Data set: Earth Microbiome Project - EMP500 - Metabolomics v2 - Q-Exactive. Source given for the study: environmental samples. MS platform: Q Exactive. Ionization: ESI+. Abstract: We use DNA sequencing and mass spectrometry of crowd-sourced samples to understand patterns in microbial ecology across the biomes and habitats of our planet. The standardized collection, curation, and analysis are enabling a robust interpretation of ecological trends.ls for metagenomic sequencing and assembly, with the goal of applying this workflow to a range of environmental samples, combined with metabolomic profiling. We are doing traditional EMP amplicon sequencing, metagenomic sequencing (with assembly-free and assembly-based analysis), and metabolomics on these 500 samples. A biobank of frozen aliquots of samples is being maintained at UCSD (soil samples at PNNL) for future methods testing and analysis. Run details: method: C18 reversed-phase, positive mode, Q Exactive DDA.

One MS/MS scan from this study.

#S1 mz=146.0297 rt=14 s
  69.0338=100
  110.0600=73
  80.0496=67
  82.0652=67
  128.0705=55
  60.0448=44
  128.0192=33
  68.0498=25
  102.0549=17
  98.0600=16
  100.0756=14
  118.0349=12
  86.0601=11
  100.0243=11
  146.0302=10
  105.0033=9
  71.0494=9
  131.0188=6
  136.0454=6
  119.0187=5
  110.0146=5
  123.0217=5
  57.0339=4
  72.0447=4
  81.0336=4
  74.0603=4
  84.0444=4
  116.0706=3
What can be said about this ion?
Likely magnesium adduct ion: MgC3H8NO4+. A better scan would help confirm this.
